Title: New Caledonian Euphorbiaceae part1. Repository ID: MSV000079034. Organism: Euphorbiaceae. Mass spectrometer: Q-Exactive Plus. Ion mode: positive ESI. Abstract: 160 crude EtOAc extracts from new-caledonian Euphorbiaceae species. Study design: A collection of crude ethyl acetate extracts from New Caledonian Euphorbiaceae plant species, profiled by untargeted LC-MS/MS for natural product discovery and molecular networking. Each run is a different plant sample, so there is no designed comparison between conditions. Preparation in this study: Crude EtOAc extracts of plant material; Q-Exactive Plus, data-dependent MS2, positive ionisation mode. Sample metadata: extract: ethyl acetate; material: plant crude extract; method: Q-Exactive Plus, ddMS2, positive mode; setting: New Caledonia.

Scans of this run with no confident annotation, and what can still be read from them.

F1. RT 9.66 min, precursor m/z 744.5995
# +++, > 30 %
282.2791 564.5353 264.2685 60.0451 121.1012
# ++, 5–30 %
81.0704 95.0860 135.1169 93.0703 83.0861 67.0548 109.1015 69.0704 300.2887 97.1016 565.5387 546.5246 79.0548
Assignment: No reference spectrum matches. No formula scored well. Small ions: 135.1169 C10H15+, 121.1012 C9H13+, 109.1015 C8H13+, 97.1016 C7H13+, 95.0860 C7H11+, 93.0703 C7H9+, 83.0861 C6H11+, 81.0704 C6H9+, 79.0548 C6H7+, 69.0704 C5H9+, 67.0548 C5H7+, 60.0451 C2H6NO+.

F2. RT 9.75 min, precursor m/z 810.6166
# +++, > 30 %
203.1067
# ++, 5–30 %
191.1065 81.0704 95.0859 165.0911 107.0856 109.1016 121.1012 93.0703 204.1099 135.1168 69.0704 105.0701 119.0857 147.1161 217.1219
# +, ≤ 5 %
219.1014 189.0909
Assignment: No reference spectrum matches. No formula scored well. Small ions: 135.1168 C10H15+, 121.1012 C9H13+, 119.0857 C9H11+, 109.1016 C8H13+, 107.0856 C8H11+, 105.0701 C8H9+, 95.0859 C7H11+, 93.0703 C7H9+, 81.0704 C6H9+, 69.0704 C5H9+.

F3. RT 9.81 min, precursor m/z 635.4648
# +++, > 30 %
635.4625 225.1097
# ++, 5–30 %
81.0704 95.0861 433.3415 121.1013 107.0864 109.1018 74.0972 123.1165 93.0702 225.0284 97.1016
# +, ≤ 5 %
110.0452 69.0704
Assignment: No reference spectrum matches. No formula scored well. Small ions: 123.1165 C9H15+, 121.1013 C9H13+, 109.1018 C8H13+, 107.0864 C8H11+, 97.1016 C7H13+, 95.0861 C7H11+, 93.0702 C7H9+, 81.0704 C6H9+, 74.0972 C4H12N+, 69.0704 C5H9+.

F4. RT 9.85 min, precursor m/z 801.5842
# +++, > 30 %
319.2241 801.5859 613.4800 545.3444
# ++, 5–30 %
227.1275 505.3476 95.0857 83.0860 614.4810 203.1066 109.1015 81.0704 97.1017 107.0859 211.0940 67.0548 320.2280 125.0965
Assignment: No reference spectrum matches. No formula scored well. Small ions: 125.0965 C8H13O+, 109.1015 C8H13+, 107.0859 C8H11+, 97.1017 C7H13+, 95.0857 C7H11+, 83.0860 C6H11+, 81.0704 C6H9+, 67.0548 C5H7+.

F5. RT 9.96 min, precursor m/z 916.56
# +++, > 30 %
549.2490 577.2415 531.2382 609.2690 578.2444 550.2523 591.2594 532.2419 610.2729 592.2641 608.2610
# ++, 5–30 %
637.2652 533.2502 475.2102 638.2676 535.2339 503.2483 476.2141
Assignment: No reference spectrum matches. No formula scored well.

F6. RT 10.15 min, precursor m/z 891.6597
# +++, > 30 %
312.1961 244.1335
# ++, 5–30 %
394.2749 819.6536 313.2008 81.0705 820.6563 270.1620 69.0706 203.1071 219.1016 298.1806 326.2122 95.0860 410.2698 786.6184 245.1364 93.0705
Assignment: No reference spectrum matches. No formula scored well. Small ions: 95.0860 C7H11+, 93.0705 C7H9+, 81.0705 C6H9+, 69.0706 C5H9+.

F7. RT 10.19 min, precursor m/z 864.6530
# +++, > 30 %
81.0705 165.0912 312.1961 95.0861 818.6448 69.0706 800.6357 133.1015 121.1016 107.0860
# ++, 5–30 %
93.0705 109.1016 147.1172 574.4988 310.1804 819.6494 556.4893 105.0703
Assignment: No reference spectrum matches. No formula scored well. Small ions: 147.1172 C11H15+, 133.1015 C10H13+, 121.1016 C9H13+, 109.1016 C8H13+, 107.0860 C8H11+, 105.0703 C8H9+, 95.0861 C7H11+, 93.0705 C7H9+, 81.0705 C6H9+, 69.0706 C5H9+.

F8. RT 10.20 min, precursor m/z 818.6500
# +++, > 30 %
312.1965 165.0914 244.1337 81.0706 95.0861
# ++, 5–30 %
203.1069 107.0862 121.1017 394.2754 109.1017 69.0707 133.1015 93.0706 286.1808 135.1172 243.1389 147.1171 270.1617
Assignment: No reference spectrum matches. No formula scored well. Small ions: 147.1171 C11H15+, 135.1172 C10H15+, 133.1015 C10H13+, 121.1017 C9H13+, 109.1017 C8H13+, 107.0862 C8H11+, 95.0861 C7H11+, 93.0706 C7H9+, 81.0706 C6H9+, 69.0707 C5H9+.
